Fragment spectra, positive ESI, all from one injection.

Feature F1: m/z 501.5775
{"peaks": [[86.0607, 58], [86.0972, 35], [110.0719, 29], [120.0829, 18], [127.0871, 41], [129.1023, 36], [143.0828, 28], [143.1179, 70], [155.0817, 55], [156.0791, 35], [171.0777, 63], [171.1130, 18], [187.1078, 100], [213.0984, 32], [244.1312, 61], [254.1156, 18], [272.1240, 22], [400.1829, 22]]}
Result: Small ions: 127.0871 C6H11N2O+, 86.0972 C5H12N+, 86.0607 C4H8NO+. Possible markers: 86.0972 (leucine or isoleucine immonium). RT = 2.3 min

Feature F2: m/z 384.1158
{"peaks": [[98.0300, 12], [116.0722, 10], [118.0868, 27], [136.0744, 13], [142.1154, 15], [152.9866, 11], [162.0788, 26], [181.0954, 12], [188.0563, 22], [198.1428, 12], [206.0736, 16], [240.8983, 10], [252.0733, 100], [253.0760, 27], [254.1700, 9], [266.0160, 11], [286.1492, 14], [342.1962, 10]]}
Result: Tentatively S-N6-succinyladenosine, O=C(O)CC(Nc1ncnc2c1ncn2C1OC(CO)C(O)C1O)C(=O)O (C14H17N5O8, [M+H]+). RT = 1.9 min.
Candidates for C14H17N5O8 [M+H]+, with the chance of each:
- S-N6-succinyladenosine, O=C(O)CC(Nc1ncnc2c1ncn2C1OC(CO)C(O)C1O)C(=O)O (53%)
- something else (47%)
Peak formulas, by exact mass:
- m/z 118.0868 C5H12NO2+
- m/z 136.0744 C6H8N4+•
- m/z 162.0788 C9H10N2O+•
- m/z 252.0733 C9H10N5O4+

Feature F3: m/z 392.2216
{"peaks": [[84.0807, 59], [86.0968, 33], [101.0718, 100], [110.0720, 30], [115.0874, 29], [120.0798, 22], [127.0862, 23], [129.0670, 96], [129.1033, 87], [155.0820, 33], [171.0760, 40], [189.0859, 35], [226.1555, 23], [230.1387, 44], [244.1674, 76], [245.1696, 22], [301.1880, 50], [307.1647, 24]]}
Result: Small ions: 171.0760 C7H11N2O3+, 115.0874 C5H11N2O+, 101.0718 C4H9N2O+, 86.0968 C5H12N+, 84.0807 C5H10N+. Possible markers: 86.0968 (leucine or isoleucine immonium), 84.0807 (lysine or pipecolate immonium). RT = 2.3 min

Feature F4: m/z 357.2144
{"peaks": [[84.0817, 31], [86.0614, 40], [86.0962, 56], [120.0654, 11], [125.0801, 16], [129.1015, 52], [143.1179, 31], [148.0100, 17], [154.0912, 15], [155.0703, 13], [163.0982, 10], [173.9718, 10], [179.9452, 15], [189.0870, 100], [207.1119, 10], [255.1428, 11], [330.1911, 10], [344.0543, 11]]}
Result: Tentatively Ile-Pro-Gln, CCC(C)C(N)C(=O)N1CCCC1C(=O)NC(CCC(N)=O)C(=O)O or a related isomer (C16H28N4O5, [M+H]+). This scan alone may not settle the call. RT = 1.6 min.
Candidates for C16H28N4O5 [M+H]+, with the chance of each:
- Ile-Pro-Gln, CCC(C)C(N)C(=O)N1CCCC1C(=O)NC(CCC(N)=O)C(=O)O (31%)
- Leu-Pro-Gln, CC(C)CC(N)C(=O)N1CCCC1C(=O)NC(CCC(N)=O)C(=O)O (16%)
- something else (53%)
Peak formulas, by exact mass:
- m/z 84.0817 C5H10N+
- m/z 86.0962 C5H12N+
- m/z 120.0654 C4H10NO3+
- m/z 129.1015 C6H13N2O+
- m/z 143.1179 C7H15N2O+
- m/z 155.0703 C8H11O3+
- m/z 163.0982 C8H11N4+
- m/z 189.0870 C7H13N2O4+
- m/z 207.1119 C11H15N2O2+
- m/z 330.1911 C14H26N4O5+•

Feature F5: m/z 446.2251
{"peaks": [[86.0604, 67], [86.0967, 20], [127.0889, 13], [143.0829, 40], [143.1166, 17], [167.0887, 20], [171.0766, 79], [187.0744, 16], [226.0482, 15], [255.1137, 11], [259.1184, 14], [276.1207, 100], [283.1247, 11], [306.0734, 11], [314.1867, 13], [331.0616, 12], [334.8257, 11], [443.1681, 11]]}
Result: Ion C18H32N5O8+, likely [M+H]+ of C18H31N5O8; structure open. This scan alone may not settle the call. RT = 1.7 min.
Peak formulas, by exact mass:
- m/z 86.0604 C4H8NO+
- m/z 86.0967 C5H12N+
- m/z 171.0766 C7H11N2O3+
- m/z 255.1137 C15H15N2O2+
- m/z 259.1184 C12H19O6+
- m/z 283.1247 C8H19N4O7+

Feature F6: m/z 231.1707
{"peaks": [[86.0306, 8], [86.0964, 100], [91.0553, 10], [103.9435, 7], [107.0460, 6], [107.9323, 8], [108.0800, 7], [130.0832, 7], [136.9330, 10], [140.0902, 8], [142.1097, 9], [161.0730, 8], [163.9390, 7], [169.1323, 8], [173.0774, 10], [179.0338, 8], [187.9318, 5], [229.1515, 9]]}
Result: Best ion formula, uncertain: C11H23N2O3+. Class: Carboxylic acids and derivatives. RT = 1.6 min.
Peak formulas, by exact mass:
- m/z 86.0964 C5H12N+
- m/z 107.0460 C2H7N2O3+
- m/z 108.0800 C7H10N+

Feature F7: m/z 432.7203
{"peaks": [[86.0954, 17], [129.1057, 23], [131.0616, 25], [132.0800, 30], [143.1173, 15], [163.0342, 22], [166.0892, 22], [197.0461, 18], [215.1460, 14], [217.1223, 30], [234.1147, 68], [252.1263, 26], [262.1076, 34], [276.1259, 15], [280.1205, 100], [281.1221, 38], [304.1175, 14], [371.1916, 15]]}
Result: Small ions: 132.0800 C9H10N+. RT = 1.8 min

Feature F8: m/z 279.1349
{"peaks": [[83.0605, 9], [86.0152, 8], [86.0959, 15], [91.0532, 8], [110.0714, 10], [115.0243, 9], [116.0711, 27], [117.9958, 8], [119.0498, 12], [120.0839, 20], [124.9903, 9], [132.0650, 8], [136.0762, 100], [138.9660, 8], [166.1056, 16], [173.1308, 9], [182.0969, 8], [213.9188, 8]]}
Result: Ion C14H19N2O4+, likely [M+H]+ of C14H18N2O4; structure open. Class: Carboxylic acids and derivatives. RT = 1.8 min.
Peak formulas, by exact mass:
- m/z 83.0605 C4H7N2+
- m/z 86.0959 C5H12N+
- m/z 91.0532 C7H7+
- m/z 116.0711 C5H10NO2+
- m/z 119.0498 C8H7O+
- m/z 132.0650 C5H10NO3+
- m/z 136.0762 C8H10NO+
- m/z 182.0969 C13H12N+

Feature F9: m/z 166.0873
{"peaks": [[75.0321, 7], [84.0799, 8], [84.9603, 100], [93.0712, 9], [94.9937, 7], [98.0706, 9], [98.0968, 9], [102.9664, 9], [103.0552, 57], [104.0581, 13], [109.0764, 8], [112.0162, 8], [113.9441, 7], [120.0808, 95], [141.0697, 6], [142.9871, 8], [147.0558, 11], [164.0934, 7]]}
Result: The ion is C9H12NO2+. Class: Carboxylic acids and derivatives. This scan alone may not settle the call. RT = 1.9 min.
Peak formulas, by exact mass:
- m/z 84.0799 C5H10N+
- m/z 103.0552 C8H7+
- m/z 120.0808 C8H10N+

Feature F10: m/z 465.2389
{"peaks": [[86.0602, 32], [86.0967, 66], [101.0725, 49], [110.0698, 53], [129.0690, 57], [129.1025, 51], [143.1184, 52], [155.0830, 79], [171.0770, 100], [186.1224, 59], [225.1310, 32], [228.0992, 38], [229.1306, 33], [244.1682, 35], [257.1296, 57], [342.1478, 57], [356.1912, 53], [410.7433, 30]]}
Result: Best ion formula, uncertain: C27H33N2O5+. RT = 2.2 min.
Candidates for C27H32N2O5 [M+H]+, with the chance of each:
- Cc1c(C(O)CN2CCN(CCc3ccc4c(c3)CC(C)OC4=O)CC2)ccc2c1COC2=O (15%)
- something else (85%)
Peak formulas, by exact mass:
- m/z 86.0602 C4H8NO+
- m/z 86.0967 C5H12N+
- m/z 129.0690 C10H9+
- m/z 129.1025 C6H13N2O+
- m/z 143.1184 C7H15N2O+
- m/z 171.0770 C7H11N2O3+
- m/z 228.0992 C11H16O5+•
- m/z 244.1682 C16H22NO+
- m/z 257.1296 C15H17N2O2+
- m/z 342.1478 C20H22O5+•

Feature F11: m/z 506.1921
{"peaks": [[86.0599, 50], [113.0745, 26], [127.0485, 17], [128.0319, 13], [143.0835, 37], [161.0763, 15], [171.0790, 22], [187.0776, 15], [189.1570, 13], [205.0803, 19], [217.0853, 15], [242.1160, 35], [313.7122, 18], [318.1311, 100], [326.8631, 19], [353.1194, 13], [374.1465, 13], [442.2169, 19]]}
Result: Small ions: 86.0599 C4H8NO+. RT = 1.5 min

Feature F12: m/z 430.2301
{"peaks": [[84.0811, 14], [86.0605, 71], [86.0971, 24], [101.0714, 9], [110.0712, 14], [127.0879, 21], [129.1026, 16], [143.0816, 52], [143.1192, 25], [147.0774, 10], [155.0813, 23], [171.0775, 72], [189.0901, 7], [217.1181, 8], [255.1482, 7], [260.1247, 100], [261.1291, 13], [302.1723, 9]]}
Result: Best ion formula, uncertain: C18H32N5O7+. RT = 2.3 min.
Peak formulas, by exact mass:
- m/z 84.0811 C5H10N+
- m/z 86.0605 C4H8NO+
- m/z 86.0971 C5H12N+
- m/z 101.0714 C4H9N2O+
- m/z 110.0712 C5H8N3+
- m/z 129.1026 C6H13N2O+
- m/z 143.0816 C6H11N2O2+
- m/z 155.0813 C7H11N2O2+
- m/z 189.0901 C12H13O2+
- m/z 217.1181 C9H17N2O4+
- m/z 255.1482 C16H19N2O+
- m/z 260.1247 C10H18N3O5+

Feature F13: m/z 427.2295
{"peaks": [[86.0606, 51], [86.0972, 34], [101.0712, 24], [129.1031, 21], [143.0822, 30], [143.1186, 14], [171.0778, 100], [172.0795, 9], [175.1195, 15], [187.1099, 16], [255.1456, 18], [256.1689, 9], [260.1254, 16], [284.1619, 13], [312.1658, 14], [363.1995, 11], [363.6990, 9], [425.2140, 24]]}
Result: Small ions: 143.1186 C7H15N2O+, 129.1031 C6H13N2O+, 101.0712 C4H9N2O+, 86.0972 C5H12N+, 86.0606 C4H8NO+. Possible markers: 86.0972 (leucine or isoleucine immonium). RT = 2.3 min

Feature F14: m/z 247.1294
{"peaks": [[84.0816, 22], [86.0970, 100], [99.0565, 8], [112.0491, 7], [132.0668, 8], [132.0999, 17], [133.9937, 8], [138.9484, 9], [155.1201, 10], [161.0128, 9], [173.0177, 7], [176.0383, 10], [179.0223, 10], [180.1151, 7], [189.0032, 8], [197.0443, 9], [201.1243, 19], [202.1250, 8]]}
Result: Best ion formula, uncertain: C10H19N2O5+. Class: Carboxylic acids and derivatives. RT = 1.6 min.
Candidates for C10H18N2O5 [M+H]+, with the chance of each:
- Ile-Asp, CCC(C)C(N)C(=O)NC(CC(=O)O)C(=O)O (5%)
- Leu-Asp, CC(C)CC(N)C(=O)NC(CC(=O)O)C(=O)O (4%)
- aspartylleucine, CC(C)CC(NC(=O)C(N)CC(=O)O)C(=O)O (3%)
- something else (88%)
Peak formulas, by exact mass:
- m/z 84.0816 C5H10N+
- m/z 86.0970 C5H12N+
- m/z 201.1243 C9H17N2O3+

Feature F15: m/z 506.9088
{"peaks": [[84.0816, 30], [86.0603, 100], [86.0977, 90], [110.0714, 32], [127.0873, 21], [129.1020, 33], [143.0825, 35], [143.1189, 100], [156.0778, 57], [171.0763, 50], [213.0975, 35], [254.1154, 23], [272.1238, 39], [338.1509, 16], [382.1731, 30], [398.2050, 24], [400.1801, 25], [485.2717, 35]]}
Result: Small ions: 171.0763 C7H11N2O3+, 127.0873 C6H11N2O+, 86.0603 C4H8NO+, 84.0816 C5H10N+. Possible markers: 84.0816 (lysine or pipecolate immonium). RT = 2.3 min

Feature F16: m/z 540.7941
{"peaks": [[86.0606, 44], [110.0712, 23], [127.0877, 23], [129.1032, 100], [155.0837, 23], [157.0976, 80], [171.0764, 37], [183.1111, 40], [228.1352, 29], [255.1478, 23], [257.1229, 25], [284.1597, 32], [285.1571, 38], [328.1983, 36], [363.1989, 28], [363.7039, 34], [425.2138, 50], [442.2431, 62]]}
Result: Small ions: 171.0764 C7H11N2O3+, 129.1032 C6H13N2O+, 86.0606 C4H8NO+. RT = 2.3 min

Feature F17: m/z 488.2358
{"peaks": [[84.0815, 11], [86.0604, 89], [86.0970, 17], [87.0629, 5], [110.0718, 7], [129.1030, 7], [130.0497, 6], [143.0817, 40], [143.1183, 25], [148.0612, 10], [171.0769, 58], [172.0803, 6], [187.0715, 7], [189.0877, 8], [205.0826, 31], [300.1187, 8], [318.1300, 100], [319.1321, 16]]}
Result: Tentatively CC(C)CC(NC(=O)CN)C(=O)N1CC(O)CC1C(=O)NCC(=O)NC(CCC(=O)O)C(=O)O or a related isomer (C20H33N5O9, [M+H]+). RT = 2.2 min.
Candidates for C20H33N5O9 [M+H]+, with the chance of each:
- CC(C)CC(NC(=O)CN)C(=O)N1CC(O)CC1C(=O)NCC(=O)NC(CCC(=O)O)C(=O)O (41%)
- CCC(C)C(NC(=O)CN)C(=O)N1CC(O)CC1C(=O)NCC(=O)NC(CCC(=O)O)C(=O)O (in silico) (4%)
- something else (55%)
Peak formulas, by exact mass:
- m/z 84.0815 C5H10N+
- m/z 86.0604 C4H8NO+
- m/z 86.0970 C5H12N+
- m/z 110.0718 C5H8N3+
- m/z 129.1030 C6H13N2O+
- m/z 130.0497 C5H8NO3+
- m/z 143.0817 C6H11N2O2+
- m/z 143.1183 C7H15N2O+
- m/z 171.0769 C7H11N2O3+
- m/z 187.0715 C7H11N2O4+
- m/z 189.0877 C7H13N2O4+
- m/z 205.0826 C7H13N2O5+
- m/z 300.1187 C12H18N3O6+
- m/z 318.1300 C12H20N3O7+

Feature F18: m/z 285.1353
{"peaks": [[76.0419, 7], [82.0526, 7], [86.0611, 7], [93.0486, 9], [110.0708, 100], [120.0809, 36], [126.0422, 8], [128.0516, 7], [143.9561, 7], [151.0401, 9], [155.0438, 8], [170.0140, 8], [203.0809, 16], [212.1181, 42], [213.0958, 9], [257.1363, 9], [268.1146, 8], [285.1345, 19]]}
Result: Ion C15H17N4O2+, likely [M+H]+ of C15H16N4O2; structure open. This scan alone may not settle the call. RT = 1.9 min.
Candidates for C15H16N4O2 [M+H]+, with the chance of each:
- CYCLO(-HIS-PHE), O=C1NC(Cc2cnc[nH]2)C(=O)NC1Cc1ccccc1 (29%)
- something else (71%)
Peak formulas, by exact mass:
- m/z 110.0708 C5H8N3+
- m/z 120.0809 C8H10N+
- m/z 203.0809 C11H11N2O2+
- m/z 212.1181 C13H14N3+
- m/z 285.1345 precursor

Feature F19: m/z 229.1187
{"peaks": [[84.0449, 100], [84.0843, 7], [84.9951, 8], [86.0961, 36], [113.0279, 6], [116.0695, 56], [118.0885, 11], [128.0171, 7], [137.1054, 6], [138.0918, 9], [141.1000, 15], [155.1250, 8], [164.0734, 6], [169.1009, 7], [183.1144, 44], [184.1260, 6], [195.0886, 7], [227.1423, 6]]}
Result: The ion is C10H17N2O4+. This scan alone may not settle the call. RT = 2.2 min.
Candidates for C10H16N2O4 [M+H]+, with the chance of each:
- 3-(3,6-dioxo-5-propan-2-ylpiperazin-2-yl)propanoic acid, CC(C)C1NC(=O)C(CCC(=O)O)NC1=O (17%)
- Pyroglutamylvaline, CC(C)C(NC(=O)C1CCC(=O)N1)C(=O)O (12%)
- something else (71%)
Peak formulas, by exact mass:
- m/z 84.0449 C4H6NO+
- m/z 86.0961 C5H12N+
- m/z 138.0918 C8H12NO+

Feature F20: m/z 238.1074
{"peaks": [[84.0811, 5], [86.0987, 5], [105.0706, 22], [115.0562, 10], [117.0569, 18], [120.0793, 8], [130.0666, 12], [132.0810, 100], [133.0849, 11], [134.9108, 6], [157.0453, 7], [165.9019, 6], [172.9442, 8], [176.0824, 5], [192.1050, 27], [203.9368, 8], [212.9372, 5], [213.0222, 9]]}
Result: Ion C12H16NO4+, likely [M+H]+ of C12H15NO4; structure open. Class: Carboxylic acids and derivatives. This scan alone may not settle the call. RT = 2.2 min.
Candidates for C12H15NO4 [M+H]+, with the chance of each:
- 2-[(2-methoxyacetyl)amino]-3-phenylpropanoic acid, COCC(=O)NC(Cc1ccccc1)C(=O)O (12%)
- N-lactoyl-phenylalanine, CC(O)C(=O)NC(Cc1ccccc1)C(=O)O (5%)
- something else (83%)
Peak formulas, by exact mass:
- m/z 84.0811 C5H10N+
- m/z 105.0706 C8H9+
- m/z 117.0569 C8H7N+•
- m/z 132.0810 C9H10N+

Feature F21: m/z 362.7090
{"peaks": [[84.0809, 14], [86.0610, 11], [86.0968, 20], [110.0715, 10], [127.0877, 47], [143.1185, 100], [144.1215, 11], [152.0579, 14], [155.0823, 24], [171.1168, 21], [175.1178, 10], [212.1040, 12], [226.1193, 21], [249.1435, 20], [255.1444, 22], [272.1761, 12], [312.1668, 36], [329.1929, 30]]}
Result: Small ions: 143.1185 C7H15N2O+, 86.0968 C5H12N+, 86.0610 C4H8NO+, 84.0809 C5H10N+. Possible markers: 86.0968 (leucine or isoleucine immonium). RT = 2.2 min

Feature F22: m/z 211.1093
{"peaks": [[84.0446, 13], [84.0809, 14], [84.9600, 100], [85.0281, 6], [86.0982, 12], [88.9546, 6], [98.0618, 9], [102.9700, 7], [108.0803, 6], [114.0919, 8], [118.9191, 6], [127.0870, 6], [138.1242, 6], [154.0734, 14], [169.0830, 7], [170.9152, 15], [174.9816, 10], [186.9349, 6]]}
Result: Small ions: 127.0870 C6H11N2O+, 114.0919 C6H12NO+, 85.0281 C4H5O2+, 84.0809 C5H10N+, 84.0446 C4H6NO+. RT = 2.1 min

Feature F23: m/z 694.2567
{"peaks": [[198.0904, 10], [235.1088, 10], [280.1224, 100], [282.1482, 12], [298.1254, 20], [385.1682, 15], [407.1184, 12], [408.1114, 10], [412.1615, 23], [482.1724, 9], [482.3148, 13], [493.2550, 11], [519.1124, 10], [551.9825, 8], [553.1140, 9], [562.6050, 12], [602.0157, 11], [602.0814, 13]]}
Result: Best ion formula, uncertain: C29H44NO18+. This scan alone may not settle the call. RT = 1.6 min

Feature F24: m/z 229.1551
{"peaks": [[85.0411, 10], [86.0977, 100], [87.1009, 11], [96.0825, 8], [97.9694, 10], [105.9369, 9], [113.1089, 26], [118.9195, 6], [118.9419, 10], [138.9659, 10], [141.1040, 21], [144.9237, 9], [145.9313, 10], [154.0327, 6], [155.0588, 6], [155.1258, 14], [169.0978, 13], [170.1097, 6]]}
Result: The ion is C11H21N2O3+. This scan alone may not settle the call. RT = 1.7 min

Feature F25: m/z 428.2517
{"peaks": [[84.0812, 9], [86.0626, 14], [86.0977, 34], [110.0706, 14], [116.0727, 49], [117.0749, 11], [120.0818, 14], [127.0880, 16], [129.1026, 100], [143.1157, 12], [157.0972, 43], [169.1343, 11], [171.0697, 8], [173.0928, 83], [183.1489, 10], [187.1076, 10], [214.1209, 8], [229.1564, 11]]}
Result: Ion C19H34N5O6+, likely [M+H]+ of C19H33N5O6; structure open. RT = 2.4 min.
Candidates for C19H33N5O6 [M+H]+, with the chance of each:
- CC(C)C(NC(=O)CN)C(=O)NC(C(=O)NCC(=O)N1CCCC1C(=O)O)C(C)C (in silico) (10%)
- something else (90%)
Peak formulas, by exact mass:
- m/z 84.0812 C5H10N+
- m/z 110.0706 C5H8N3+
- m/z 129.1026 C6H13N2O+
- m/z 157.0972 C7H13N2O2+
- m/z 169.1343 C9H17N2O+
- m/z 173.0928 C7H13N2O3+
- m/z 183.1489 C10H19N2O+
- m/z 187.1076 C8H15N2O3+
- m/z 229.1564 C14H19N3+•

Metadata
Organism or sample type: Fusobacterium nucleatum
MS platform: maXis
Method: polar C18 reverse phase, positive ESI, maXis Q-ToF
Time: 72 h anaerobic incubation
Material: bacterial culture
Medium: fecal culture medium with bile salts
Extract: methanol
Strain: Fusobacterium nucleatum CTI_01
Project: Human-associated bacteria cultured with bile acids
